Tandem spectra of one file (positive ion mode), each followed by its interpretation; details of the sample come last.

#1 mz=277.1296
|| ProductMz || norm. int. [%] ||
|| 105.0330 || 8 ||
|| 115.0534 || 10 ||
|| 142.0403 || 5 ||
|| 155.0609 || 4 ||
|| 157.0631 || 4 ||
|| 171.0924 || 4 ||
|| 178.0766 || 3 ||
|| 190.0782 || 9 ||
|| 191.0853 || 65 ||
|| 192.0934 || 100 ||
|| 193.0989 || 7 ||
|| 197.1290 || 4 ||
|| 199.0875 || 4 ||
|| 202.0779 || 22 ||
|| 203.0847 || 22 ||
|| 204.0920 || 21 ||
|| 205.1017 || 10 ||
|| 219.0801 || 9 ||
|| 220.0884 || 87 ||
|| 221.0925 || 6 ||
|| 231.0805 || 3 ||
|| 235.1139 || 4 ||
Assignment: Likely calcium adduct ion: CaC11H25O5+. (p = 0.58). tR 7.8 min.

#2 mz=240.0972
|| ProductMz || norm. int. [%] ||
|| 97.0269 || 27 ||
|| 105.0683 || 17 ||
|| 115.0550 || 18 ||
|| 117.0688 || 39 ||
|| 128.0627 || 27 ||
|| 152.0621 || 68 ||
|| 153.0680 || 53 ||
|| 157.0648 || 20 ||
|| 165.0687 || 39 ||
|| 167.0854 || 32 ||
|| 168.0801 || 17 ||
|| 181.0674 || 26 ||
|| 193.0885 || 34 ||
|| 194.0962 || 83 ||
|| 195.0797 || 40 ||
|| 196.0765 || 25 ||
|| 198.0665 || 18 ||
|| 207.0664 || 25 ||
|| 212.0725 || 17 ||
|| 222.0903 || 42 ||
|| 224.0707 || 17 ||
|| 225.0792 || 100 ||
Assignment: Ion formula probably C15H14NO2+. (p = 0.73). tR 7.8 min.
Assigned peaks: 97.0269: C5H5O2+ | 105.0683: C8H9+ | 115.0550: C9H7+ | 117.0688: C9H9+ | 153.0680: C12H9+ (C3H5NO2 lost) | 157.0648: C11H9O+ (C4H5NO lost) | 165.0687: C13H9+ (C2H5NO2 lost) | 167.0854: C13H11+ (C2H3NO2 lost) | 168.0801: C12H10N+ (C3H4O2 lost) | 194.0962: C14H12N+ (CH2O2 lost) | 195.0797: C14H11O+ (CH3NO lost) | 196.0765: C13H10NO+ (C2H4O lost) | 222.0903: C15H12NO+ (H2O lost) | 224.0707: C14H10NO2+ (CH4 lost)

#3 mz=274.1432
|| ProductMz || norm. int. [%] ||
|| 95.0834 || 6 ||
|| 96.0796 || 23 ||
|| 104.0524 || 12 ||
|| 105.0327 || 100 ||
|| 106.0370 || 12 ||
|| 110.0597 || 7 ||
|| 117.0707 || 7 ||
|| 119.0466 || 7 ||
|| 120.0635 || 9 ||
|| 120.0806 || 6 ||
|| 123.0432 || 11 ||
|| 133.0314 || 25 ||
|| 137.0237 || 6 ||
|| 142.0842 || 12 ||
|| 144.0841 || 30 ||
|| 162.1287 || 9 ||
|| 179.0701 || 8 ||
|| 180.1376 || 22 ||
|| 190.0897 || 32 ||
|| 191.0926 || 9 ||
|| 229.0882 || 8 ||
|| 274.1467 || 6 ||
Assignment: Ion formula probably C16H20NO3+. This scan alone may not settle the call. (p = 0.70). tR 7.9 min.
Assigned peaks: 95.0834: C7H11+ | 96.0796: C6H10N+ | 105.0327: C7H5O+ | 110.0597: C6H8NO+ | 117.0707: C9H9+ | 119.0466: C8H7O+ | 120.0635: C4H10NO3+ | 120.0806: C8H10N+ | 123.0432: C7H7O2+ | 137.0237: C7H5O3+ | 142.0842: C7H12NO2+ | 162.1287: C11H16N+ | 179.0701: C10H11O3+ (C6H9N lost)

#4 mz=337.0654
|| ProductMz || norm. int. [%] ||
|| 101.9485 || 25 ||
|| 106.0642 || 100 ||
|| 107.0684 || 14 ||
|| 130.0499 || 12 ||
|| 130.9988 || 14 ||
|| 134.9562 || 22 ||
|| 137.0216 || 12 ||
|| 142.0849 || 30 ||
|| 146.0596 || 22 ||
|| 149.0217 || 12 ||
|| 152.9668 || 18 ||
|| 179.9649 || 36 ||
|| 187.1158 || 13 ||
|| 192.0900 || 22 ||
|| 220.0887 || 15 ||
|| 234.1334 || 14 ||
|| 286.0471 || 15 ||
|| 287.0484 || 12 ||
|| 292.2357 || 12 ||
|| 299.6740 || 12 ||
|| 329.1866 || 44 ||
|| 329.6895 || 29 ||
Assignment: Ion formula probably C19H13O6+. This scan alone may not settle the call. Much of the strong signal is not assigned to this ion. tR 8.0 min.

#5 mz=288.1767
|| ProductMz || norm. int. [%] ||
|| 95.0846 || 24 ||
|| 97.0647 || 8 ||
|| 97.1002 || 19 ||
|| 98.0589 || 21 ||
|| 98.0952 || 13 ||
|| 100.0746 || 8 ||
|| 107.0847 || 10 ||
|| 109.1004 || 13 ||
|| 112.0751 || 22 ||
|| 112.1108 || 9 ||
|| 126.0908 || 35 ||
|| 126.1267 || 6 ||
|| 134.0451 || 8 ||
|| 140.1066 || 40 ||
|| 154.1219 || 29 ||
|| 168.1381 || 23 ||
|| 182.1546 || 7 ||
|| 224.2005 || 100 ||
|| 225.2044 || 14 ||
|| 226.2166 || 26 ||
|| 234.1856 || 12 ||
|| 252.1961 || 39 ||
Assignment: Low-mass fragments fit 126.1267 C8H16N+, 112.1108 C7H14N+, 98.0952 C6H12N+, 97.1002 C7H13+. tR 8.0 min.

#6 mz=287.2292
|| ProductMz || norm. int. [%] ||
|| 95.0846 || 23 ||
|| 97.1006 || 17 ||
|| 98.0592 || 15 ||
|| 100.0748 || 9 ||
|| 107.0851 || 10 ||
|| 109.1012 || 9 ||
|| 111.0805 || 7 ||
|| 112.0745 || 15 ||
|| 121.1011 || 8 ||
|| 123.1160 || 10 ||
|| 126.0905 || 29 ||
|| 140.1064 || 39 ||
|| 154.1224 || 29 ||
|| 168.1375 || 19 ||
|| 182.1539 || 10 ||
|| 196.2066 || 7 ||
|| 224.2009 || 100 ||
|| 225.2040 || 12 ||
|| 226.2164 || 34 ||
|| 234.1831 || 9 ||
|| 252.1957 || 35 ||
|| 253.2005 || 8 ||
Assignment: Low-mass fragments fit 97.1006 C7H13+. Candidate ion formulas, none certain: C15H31N2O3+ (96% of fragment height). tR 8.0 min.

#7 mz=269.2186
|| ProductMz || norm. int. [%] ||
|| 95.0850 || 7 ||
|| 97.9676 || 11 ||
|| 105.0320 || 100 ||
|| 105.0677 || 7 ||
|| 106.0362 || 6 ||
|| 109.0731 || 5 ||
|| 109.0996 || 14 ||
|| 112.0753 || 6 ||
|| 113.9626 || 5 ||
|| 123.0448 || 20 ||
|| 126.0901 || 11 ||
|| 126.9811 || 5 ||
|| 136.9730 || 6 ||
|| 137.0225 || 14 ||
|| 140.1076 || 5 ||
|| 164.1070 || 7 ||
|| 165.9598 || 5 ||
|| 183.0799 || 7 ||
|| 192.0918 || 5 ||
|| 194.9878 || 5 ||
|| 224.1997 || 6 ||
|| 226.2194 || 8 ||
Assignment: Candidate ion formulas, none certain: C15H29N2O2+ (54% of fragment height). tR 8.0 min.

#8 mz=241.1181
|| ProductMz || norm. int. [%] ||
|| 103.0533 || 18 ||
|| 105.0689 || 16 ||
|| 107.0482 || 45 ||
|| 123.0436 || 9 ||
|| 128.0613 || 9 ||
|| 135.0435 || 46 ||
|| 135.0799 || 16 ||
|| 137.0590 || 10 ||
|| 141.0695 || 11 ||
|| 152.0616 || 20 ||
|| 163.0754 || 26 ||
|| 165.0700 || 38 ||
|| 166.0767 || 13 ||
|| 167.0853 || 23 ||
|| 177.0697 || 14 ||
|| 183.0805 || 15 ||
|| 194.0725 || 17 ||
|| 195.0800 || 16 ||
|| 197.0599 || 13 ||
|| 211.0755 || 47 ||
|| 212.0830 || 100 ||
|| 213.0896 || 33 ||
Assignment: Ion formula probably C16H17O2+. Possibly formed in the source. (p = 0.66). tR 8.2 min.
Assigned peaks: 103.0533: C8H7+ | 105.0689: C8H9+ | 107.0482: C7H7O+ | 123.0436: C7H7O2+ | 135.0435: C8H7O2+ | 135.0799: C9H11O+ | 137.0590: C8H9O2+ | 141.0695: C11H9+ | 163.0754: C10H11O2+ (C6H6 lost) | 165.0700: C13H9+ (C3H8O2 lost) | 167.0853: C13H11+ (C3H6O2 lost) | 177.0697: C14H9+ (C2H8O2 lost) | 183.0805: C13H11O+ (C3H6O lost) | 195.0800: C14H11O+ (C2H6O lost) | 197.0599: C13H9O2+ (C3H8 lost) | 211.0755: C14H11O2+ (C2H6 lost) | 213.0896: C14H13O2+ (C2H4 lost)

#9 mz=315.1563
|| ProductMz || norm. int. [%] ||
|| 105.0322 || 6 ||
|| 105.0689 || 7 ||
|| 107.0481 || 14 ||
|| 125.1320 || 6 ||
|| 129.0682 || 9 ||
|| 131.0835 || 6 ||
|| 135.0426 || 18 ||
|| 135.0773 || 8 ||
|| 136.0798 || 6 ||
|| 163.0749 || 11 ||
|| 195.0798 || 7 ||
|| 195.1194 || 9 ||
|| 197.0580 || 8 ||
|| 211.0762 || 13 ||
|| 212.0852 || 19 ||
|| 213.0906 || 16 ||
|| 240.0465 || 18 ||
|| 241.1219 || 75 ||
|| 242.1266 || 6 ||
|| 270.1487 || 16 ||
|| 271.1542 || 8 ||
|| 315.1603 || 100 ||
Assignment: Ion formula probably C19H23O4+. (p = 0.60). tR 8.2 min.
Assigned peaks: 105.0322: C7H5O+ | 105.0689: C8H9+ | 107.0481: C7H7O+ | 125.1320: C9H17+ | 129.0682: C10H9+ | 131.0835: C10H11+ | 135.0426: C8H7O2+ | 163.0749: C10H11O2+ | 195.0798: C14H11O+ | 197.0580: C13H9O2+ | 211.0762: C14H11O2+ | 213.0906: C14H13O2+ | 241.1219: C16H17O2+ (C3H6O2 lost) | 315.1603: C19H23O4+ (precursor)

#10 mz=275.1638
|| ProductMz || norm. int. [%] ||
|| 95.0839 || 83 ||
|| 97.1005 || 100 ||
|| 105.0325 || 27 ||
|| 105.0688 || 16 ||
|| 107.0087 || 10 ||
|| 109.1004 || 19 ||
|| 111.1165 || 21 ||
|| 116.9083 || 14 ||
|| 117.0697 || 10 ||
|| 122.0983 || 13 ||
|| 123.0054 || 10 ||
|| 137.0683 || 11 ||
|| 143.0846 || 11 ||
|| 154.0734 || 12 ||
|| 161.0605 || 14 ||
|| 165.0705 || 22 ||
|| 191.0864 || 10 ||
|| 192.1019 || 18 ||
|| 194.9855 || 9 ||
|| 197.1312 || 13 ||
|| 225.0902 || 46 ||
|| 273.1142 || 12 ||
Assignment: Ion formula probably C17H23O3+. This scan alone may not settle the call. (p = 0.82). tR 8.2 min.
Assigned peaks: 95.0839: C7H11+ | 97.1005: C7H13+ | 105.0325: C7H5O+ | 105.0688: C8H9+ | 109.1004: C8H13+ | 111.1165: C8H15+ | 117.0697: C9H9+ | 143.0846: C11H11+ | 161.0605: C10H9O2+ | 191.0864: C15H11+ (C2H12O3 lost) | 197.1312: C15H17+ (C2H6O3 lost)

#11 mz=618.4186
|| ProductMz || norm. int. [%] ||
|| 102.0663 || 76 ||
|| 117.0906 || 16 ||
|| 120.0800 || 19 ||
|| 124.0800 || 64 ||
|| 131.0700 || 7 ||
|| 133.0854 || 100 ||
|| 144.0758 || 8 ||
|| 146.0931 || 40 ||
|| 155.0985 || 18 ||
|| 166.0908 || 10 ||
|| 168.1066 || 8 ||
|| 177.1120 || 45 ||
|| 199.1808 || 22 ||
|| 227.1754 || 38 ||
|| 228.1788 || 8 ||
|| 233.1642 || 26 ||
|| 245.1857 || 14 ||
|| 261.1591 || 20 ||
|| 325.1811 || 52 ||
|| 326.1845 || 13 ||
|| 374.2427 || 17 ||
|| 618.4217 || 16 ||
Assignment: Ion C33H56N5O6+, likely [M+H]+ of C33H55N5O6; structure open. This scan alone may not settle the call. (p = 0.91). tR 8.2 min.
Assigned peaks: 102.0663: C3H8N3O+ | 117.0906: C6H13O2+ | 120.0800: C8H10N+ | 131.0700: C6H11O3+ | 144.0758: C5H10N3O2+ | 199.1808: C11H23N2O+ | 233.1642: C14H21N2O+ | 374.2427: C21H32N3O3+ | 618.4217: C33H56N5O6+ (precursor)

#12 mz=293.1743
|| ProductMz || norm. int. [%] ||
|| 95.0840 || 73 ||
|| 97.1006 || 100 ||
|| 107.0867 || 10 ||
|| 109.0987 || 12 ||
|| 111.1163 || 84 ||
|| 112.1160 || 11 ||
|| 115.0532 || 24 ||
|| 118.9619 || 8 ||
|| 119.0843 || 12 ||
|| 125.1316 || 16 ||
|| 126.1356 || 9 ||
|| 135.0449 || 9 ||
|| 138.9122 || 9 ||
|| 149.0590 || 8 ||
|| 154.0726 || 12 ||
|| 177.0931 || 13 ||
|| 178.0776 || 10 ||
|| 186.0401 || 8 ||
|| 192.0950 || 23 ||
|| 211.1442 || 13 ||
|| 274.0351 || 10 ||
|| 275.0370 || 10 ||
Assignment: Low-mass fragments fit 125.1316 C9H17+, 111.1163 C8H15+, 107.0867 C8H11+, 97.1006 C7H13+. Candidate ion formulas, none certain: C14H29O4S+ (67% of fragment height). tR 8.2 min.

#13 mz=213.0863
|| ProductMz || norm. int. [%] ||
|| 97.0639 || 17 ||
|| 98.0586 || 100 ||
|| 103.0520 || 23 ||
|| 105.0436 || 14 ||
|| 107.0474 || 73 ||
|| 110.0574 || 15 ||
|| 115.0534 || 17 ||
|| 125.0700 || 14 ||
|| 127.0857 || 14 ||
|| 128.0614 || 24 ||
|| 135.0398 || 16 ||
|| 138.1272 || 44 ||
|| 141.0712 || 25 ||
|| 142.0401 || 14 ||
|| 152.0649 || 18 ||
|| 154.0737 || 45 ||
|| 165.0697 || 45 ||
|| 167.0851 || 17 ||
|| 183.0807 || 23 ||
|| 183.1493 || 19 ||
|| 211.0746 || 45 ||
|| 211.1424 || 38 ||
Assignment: Possibly a dimer of the ion at 107.0474. Precursor loses C6H6 to 135.0398, C3H2O3 to 127.0857. tR 8.2 min.

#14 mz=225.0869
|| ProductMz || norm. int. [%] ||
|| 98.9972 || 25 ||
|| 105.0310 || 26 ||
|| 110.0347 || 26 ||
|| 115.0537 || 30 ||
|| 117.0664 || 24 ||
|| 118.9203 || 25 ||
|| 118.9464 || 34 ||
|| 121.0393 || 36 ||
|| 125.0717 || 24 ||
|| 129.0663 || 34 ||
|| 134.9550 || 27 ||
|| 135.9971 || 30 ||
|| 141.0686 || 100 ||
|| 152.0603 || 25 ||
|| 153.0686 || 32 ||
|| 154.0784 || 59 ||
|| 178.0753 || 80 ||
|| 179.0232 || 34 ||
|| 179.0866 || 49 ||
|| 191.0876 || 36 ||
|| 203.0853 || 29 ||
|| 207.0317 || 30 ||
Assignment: Not annotated. tR 8.2 min.

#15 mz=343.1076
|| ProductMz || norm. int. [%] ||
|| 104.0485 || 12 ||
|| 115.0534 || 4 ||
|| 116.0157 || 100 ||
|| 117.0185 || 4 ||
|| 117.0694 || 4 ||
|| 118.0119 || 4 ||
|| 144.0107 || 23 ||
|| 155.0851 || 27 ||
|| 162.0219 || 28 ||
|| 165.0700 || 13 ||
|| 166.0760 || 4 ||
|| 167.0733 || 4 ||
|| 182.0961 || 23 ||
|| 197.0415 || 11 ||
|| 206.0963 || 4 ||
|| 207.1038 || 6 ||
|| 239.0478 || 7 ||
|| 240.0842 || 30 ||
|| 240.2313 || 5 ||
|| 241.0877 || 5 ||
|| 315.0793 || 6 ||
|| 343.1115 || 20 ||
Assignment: Ion formula probably C18H19N2O3S+. (p = 0.57). tR 8.3 min.
Assigned peaks: 104.0485: C7H6N+ | 116.0157: C4H6NOS+ | 117.0694: C9H9+ | 144.0107: C5H6NO2S+ | 155.0851: C12H11+ | 162.0219: C5H8NO3S+ | 182.0961: C13H12N+ | 197.0415: C13H9S+ | 239.0478: C10H11N2O3S+ | 240.0842: C15H14NS+ | 315.0793: C16H15N2O3S+ (C2H4 lost) | 343.1115: C18H19N2O3S+ (precursor)

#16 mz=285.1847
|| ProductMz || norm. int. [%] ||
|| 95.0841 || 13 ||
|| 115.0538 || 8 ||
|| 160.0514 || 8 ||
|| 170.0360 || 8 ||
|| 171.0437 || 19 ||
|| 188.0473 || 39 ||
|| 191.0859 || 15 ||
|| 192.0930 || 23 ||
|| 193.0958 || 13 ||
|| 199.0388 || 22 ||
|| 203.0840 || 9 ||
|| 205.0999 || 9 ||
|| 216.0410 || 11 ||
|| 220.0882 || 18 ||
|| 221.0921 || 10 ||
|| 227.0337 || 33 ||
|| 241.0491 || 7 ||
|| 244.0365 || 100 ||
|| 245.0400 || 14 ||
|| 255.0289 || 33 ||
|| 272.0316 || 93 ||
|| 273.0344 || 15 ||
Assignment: Likely metal adduct ion. (p = 0.69). tR 8.3 min.

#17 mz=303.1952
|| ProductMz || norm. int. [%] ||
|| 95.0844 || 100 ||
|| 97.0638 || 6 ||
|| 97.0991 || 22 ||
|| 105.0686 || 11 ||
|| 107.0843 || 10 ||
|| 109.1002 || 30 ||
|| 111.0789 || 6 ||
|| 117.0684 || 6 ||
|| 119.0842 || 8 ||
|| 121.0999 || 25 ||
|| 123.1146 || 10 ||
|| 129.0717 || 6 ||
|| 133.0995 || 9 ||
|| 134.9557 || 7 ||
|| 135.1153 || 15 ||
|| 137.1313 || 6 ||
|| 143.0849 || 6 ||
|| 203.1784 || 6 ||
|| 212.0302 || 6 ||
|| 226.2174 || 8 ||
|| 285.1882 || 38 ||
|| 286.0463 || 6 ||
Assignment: Ion formula probably C19H27O3+. This scan alone may not settle the call. (p = 0.71). tR 8.3 min.
Assigned peaks: 95.0844: C7H11+ | 97.0638: C6H9O+ | 97.0991: C7H13+ | 105.0686: C8H9+ | 107.0843: C8H11+ | 109.1002: C8H13+ | 111.0789: C7H11O+ | 117.0684: C9H9+ | 119.0842: C9H11+ | 121.0999: C9H13+ | 123.1146: C9H15+ | 135.1153: C10H15+ | 137.1313: C10H17+ | 143.0849: C11H11+ | 203.1784: C15H23+

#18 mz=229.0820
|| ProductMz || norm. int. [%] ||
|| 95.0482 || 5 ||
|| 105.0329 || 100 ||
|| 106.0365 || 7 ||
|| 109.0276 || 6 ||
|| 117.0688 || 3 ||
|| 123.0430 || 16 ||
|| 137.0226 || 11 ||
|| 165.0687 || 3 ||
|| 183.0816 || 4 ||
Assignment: Ion formula probably C14H13O3+. This scan alone may not settle the call. (p = 0.72). tR 8.4 min.
Assigned peaks: 95.0482: C6H7O+ | 105.0329: C7H5O+ | 109.0276: C6H5O2+ | 123.0430: C7H7O2+ | 137.0226: C7H5O3+ (C7H8 lost)

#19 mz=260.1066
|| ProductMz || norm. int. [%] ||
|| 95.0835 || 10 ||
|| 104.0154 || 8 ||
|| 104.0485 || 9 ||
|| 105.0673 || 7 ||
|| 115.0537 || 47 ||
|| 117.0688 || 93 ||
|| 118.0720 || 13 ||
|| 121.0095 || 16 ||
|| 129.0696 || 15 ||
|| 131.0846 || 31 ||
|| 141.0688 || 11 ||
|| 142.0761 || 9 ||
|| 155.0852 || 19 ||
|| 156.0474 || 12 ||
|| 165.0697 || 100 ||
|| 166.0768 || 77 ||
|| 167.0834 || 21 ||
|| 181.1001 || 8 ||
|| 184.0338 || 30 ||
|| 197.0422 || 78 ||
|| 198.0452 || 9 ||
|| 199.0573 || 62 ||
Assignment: Candidate ion formulas, none certain: C15H18NOS+ (94% of fragment height). tR 8.4 min.

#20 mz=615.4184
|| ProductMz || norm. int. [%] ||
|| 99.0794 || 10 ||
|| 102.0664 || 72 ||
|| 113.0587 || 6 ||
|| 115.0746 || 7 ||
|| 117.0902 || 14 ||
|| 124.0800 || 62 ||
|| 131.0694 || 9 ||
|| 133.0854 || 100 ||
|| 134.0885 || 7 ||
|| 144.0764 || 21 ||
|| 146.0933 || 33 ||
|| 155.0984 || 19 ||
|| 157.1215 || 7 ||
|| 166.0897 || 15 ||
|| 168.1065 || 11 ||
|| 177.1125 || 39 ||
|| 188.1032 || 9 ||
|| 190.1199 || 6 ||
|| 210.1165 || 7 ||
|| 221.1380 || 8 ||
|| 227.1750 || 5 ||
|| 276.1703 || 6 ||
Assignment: Tentatively GameXPeptide F, CC(C)CC1NC(=O)C(Cc2ccc(N)cc2)NC(=O)C(CC(C)C)NC(=O)C(CC(C)C)NC(=O)C(CC(C)C)NC1=O or a related isomer (C33H54N6O5, [M+H]+). Class: Carboxylic acids and derivatives. This scan alone may not settle the call. (p = 0.63). tR 8.6 min.
Candidates for C33H54N6O5 [M+H]+, with the chance of each: GameXPeptide F, CC(C)CC1NC(=O)C(Cc2ccc(N)cc2)NC(=O)C(CC(C)C)NC(=O)C(CC(C)C)NC(=O)C(CC(C)C)NC1=O 0.63 | something else 0.37
Assigned peaks: 99.0794: C6H11O+ | 102.0664: C3H8N3O+ | 113.0587: C6H9O2+ | 115.0746: C6H11O2+ | 117.0902: C6H13O2+ | 131.0694: C6H11O3+ | 144.0764: C5H10N3O2+ | 157.1215: C9H17O2+ | 210.1165: C5H16N5O4+ | 227.1750: C12H23N2O2+

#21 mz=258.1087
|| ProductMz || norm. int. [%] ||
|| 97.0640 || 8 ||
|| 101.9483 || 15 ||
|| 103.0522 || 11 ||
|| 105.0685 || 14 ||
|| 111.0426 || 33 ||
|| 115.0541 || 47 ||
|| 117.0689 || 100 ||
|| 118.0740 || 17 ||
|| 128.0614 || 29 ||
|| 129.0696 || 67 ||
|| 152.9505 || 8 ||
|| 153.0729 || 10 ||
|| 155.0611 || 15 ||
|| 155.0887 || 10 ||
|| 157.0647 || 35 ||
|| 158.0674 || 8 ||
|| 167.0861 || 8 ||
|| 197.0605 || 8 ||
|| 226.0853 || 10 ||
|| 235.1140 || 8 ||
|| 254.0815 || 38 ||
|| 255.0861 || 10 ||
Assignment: Candidate ion formulas, none certain: C15H16NO3+ (67% of fragment height). tR 8.6 min.

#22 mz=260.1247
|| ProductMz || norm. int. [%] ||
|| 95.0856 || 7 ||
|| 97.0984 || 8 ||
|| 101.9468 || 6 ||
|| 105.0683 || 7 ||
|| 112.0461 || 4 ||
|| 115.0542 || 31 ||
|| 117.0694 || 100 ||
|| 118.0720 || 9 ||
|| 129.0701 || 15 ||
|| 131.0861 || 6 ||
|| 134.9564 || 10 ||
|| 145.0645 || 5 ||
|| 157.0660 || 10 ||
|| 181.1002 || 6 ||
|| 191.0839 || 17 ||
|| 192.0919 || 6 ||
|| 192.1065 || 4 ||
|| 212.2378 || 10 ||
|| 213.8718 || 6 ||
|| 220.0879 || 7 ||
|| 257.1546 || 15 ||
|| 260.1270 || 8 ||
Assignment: Ion formula probably C15H18NO3+. This scan alone may not settle the call. (p = 0.73). tR 8.6 min.
Assigned peaks: 95.0856: C7H11+ | 105.0683: C8H9+ | 115.0542: C9H7+ | 117.0694: C9H9+ | 129.0701: C10H9+ | 131.0861: C10H11+ | 145.0645: C10H9O+ | 181.1002: C14H13+ (CH5NO3 lost) | 260.1270: C15H18NO3+ (precursor)

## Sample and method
Organism or sample type: Photorhabdus or Xenorhabdus
Acquired on: impact
Preparation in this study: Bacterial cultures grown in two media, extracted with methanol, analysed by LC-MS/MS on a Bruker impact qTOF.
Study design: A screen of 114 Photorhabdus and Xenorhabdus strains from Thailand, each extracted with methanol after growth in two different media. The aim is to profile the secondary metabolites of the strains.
Material: bacterial culture extract
Extract: methanol
Method: Bruker impact qTOF LC-MS/MS
Title: PhotoXeno Thai screen
Repository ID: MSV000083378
